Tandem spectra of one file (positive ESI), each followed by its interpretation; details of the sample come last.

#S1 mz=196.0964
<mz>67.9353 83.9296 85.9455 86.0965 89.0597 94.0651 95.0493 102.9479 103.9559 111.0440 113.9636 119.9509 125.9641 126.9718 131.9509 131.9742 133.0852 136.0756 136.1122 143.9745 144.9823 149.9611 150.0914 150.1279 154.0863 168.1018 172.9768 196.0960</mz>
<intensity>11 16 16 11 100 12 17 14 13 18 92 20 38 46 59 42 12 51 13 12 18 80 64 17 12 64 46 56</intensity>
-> Ion C10H14NO3+, likely [M+H]+ of C10H13NO3; structure open. RT 5.9 min.

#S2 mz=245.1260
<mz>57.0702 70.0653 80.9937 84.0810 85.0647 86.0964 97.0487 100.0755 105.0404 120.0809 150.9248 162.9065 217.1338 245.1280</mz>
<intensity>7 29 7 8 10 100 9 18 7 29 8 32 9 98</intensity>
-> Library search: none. No formula scored well. By mass alone: 120.0809 C8H10N+, 100.0755 C5H10NO+, 86.0964 C5H12N+, 85.0647 C5H9O+, 84.0810 C5H10N+, 70.0653 C4H8N+, 57.0702 C4H9+. RT 6.1 min.

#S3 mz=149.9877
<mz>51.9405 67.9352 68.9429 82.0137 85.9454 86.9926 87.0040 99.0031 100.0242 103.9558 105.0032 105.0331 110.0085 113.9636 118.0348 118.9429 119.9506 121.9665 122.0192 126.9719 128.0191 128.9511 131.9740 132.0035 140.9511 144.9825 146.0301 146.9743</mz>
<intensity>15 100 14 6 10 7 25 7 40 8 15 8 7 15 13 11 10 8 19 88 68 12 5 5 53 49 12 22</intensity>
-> Reads as inorganic or metal-containing ion. Confidence 0.80. RT 6.2 min.

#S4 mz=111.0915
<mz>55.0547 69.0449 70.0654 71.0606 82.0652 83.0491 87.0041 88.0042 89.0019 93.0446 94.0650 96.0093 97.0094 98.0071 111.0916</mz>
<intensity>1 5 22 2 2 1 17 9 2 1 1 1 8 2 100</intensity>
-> Ion formula C6H11N2+; adduct and structure open. This scan alone may not settle the call. RT 6.0 min.

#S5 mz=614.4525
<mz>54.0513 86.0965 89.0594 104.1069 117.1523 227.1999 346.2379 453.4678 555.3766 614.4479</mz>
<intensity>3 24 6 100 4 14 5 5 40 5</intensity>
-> A weak lead: LPC O-24:1, C32H66NO6P, [M+Na]+. Confidence 0.59. RT 5.9 min.
Peaks: 86.0965: C5H12N+; 104.1069: C5H14NO+; 227.1999: C14H27O2+; 453.4678: C30H61O2+; 555.3766: C29H57NaO6P+; 614.4479: C32H66NNaO6P+ (precursor)

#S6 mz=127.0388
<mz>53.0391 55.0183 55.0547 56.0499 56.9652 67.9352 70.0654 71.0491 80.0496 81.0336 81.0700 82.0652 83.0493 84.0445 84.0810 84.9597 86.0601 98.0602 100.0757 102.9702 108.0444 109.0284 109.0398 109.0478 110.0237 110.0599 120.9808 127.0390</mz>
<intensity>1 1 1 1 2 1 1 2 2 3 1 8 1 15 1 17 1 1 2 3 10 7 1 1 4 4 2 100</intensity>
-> Ion formula C6H7O3+; adduct and structure open. RT 6.1 min.

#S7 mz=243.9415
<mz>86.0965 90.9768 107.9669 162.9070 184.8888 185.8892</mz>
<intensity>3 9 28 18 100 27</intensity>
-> Reads as inorganic or metal-containing ion. Confidence 0.80. RT 5.8 min.

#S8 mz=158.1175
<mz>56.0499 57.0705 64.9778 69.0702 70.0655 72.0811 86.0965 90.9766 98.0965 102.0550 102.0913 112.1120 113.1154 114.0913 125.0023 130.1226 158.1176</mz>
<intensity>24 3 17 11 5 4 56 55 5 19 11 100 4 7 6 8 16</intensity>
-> Ion C8H16NO2+, likely [M+H]+ of C8H15NO2; structure open. Likely class: Carboxylic acids and derivatives. Confidence 0.90. RT 5.8 min.
Structure candidates for C8H15NO2 [M+H]+, most likely first: 2-(ethenylamino)-4-methylpentanoic acid, C=CNC(CC(C)C)C(=O)O, p=0.07; 2-methyl-4-(2-methylpropyl)-1,3-oxazolidin-5-one, CC(C)CC1NC(C)OC1=O, p=0.07; not listed, p=0.86
Peaks: 56.0499: C3H6N+; 69.0702: C5H9+; 70.0655: C4H8N+; 72.0811: C4H10N+; 86.0965: C5H12N+; 98.0965: C6H12N+; 102.0550: C4H8NO2+; 102.0913: C5H12NO+; 112.1120: C7H14N+; 114.0913: C6H12NO+; 130.1226: C7H16NO+; 158.1176: C8H16NO2+ (precursor)

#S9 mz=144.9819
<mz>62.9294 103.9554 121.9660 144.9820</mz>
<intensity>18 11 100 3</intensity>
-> Reads as inorganic or metal-containing ion. Confidence 0.80. RT 6.2 min.

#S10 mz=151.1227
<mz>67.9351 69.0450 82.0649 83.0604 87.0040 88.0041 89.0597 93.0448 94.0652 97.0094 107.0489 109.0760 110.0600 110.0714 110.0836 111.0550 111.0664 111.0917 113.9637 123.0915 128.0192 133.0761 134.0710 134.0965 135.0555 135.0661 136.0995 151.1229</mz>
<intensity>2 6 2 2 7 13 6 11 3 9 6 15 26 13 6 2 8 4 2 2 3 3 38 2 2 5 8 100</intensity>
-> Ion formula probably C9H15N2+. RT 6.0 min.

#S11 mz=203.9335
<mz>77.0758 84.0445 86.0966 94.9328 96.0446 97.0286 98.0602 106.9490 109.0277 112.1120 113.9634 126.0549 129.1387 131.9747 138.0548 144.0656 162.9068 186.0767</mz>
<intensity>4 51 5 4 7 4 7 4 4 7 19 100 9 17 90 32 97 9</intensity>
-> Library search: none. No formula scored well. RT 5.8 min.

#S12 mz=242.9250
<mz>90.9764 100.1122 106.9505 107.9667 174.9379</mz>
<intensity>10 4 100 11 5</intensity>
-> Reads as inorganic or metal-containing ion. Confidence 0.80. RT 6.1 min.

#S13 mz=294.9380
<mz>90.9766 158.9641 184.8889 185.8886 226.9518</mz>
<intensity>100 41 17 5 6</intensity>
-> Reads as inorganic or metal-containing ion. Confidence 0.80. RT 5.8 min.

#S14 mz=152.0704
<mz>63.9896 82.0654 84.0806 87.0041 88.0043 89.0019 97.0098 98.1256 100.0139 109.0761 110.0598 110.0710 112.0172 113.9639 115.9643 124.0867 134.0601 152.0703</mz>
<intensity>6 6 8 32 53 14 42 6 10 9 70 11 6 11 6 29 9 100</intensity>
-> Ion C8H10NO2+, likely [M+H]+ of C8H9NO2; structure open. RT 5.9 min.

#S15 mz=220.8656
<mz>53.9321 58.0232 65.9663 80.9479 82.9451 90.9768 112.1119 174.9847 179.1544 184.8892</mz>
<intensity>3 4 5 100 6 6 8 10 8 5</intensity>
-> Reads as inorganic or metal-containing ion. Confidence 0.80. RT 5.8 min.

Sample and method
Instrument: Q Exactive
Study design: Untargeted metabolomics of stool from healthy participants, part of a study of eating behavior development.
Run type: blank
Method: C18 RP-UHPLC, Q Exactive, positive mode
Title: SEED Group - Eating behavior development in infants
